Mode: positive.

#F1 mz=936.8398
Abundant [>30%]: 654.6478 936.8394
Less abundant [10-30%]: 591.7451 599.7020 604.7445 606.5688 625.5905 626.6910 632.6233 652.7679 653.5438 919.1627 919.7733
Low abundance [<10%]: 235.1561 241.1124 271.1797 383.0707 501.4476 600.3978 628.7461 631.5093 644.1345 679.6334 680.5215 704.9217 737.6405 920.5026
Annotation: Best ion formula, uncertain: C61H110NO5+. A better scan would help confirm this. Eluted at 28.8 min.

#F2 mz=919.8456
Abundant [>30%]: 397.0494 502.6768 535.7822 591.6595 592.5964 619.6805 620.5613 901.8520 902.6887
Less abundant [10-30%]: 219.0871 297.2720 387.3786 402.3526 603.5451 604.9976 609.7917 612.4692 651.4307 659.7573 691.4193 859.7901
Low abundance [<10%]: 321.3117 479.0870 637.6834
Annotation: Composition C57H111N2O6+; not identified further. This ion alone may not settle the call. Eluted at 28.9 min.

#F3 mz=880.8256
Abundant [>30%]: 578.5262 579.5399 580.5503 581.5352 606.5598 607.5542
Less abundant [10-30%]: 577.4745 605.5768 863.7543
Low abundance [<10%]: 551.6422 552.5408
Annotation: Best ion formula, uncertain: C55H108NO6+. The selected precursor is its M+2 isotope peak. Eluted at 28.9 min.

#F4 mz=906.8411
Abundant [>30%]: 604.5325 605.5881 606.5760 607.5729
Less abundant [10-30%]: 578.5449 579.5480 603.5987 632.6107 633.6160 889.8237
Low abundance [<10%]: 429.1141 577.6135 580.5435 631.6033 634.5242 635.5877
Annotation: Composition C57H110NO6+; not identified further. The selected precursor is its M+2 isotope peak. Eluted at 28.9 min.

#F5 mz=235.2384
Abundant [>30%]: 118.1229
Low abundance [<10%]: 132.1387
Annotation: Best ion formula, uncertain: C12H31N2O2+. Confidence 0.81. Eluted at 29.0 min.
Peak assignments: m/z 132.1387 C7H18NO+ (C5H13NO lost); m/z 118.1229 C6H16NO+ (C6H15NO lost)

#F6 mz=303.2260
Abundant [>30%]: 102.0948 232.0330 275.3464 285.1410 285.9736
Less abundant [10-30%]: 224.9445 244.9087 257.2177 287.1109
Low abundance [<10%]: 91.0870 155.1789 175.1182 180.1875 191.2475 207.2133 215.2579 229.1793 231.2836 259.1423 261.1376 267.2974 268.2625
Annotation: Best ion formula, uncertain: C13H32N2NaO4+. This ion alone may not settle the call. Some main peaks are unassigned, so the spectrum may be mixed. Eluted at 29.1 min.

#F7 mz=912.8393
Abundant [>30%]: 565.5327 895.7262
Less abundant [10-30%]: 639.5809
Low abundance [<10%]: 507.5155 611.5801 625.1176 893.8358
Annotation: Best ion formula, uncertain: C59H110NO5+. Eluted at 29.1 min.

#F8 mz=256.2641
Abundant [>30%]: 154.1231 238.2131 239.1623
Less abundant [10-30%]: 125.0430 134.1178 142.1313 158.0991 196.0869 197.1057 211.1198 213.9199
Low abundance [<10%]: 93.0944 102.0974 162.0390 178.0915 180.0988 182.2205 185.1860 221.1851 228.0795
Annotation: Best ion formula, uncertain: C16H34NO+. A better scan would help confirm this. Some main peaks are unassigned, so the spectrum may be mixed. Eluted at 29.2 min.

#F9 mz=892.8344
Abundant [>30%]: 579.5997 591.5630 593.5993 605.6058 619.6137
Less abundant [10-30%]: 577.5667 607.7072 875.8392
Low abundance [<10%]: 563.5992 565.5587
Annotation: Best ion formula, uncertain: C56H110NO6+. Eluted at 29.2 min.

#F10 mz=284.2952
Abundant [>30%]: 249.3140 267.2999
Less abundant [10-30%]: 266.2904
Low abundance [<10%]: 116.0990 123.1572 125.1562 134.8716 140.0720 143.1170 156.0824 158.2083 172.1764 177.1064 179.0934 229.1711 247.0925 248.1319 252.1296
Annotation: Best ion formula, uncertain: C18H38NO+. Some main peaks are unassigned, so the spectrum may be mixed. Eluted at 29.3 min.

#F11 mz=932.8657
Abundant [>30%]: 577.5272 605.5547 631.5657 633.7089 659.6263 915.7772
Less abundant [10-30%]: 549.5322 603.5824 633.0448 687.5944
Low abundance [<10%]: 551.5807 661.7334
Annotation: Composition C59H114NO6+; not identified further. Eluted at 29.4 min.

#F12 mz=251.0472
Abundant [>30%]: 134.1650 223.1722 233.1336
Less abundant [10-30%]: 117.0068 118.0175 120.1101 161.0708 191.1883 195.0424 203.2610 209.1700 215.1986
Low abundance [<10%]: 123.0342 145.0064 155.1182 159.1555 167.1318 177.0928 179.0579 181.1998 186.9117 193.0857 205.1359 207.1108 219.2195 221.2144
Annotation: Small ions: 161.0708 C9H9N2O+. No confident formula. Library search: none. Eluted at 29.5 min.

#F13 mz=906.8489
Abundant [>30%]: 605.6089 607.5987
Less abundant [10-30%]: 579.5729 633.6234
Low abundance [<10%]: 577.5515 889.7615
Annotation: Best ion formula, uncertain: C57H112NO6+. Eluted at 29.5 min.

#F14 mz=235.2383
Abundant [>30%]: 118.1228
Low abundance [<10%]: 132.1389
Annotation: Best ion formula, uncertain: C12H31N2O2+. Confidence 0.76. Eluted at 29.6 min.
Peak assignments: m/z 132.1389 C7H18NO+ (C5H13NO lost); m/z 118.1228 C6H16NO+ (C6H15NO lost)

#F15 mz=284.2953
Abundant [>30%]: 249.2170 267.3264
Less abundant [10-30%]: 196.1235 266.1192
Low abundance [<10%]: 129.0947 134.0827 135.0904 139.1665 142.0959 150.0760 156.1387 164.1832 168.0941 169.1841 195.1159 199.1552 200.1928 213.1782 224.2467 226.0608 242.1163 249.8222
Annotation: Best ion formula, uncertain: C18H38NO+. Some main peaks are unassigned, so the spectrum may be mixed. Eluted at 29.6 min.

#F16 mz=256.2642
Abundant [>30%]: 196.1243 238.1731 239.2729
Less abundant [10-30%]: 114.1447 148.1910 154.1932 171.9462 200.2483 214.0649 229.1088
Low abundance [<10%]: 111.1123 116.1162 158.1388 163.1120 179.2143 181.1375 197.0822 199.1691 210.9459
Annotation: Best ion formula, uncertain: C16H34NO+. A better scan would help confirm this. Some main peaks are unassigned, so the spectrum may be mixed. Eluted at 29.7 min.

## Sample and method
Sample origin: Homo sapiens
Mass spectrometer: LTQ Orbitrap Velos
Preparation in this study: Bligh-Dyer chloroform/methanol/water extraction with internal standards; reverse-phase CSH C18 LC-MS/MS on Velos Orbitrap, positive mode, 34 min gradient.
Run details: treatment: mock infection; strain: HEK293T-ACE2; material: cells
Dataset: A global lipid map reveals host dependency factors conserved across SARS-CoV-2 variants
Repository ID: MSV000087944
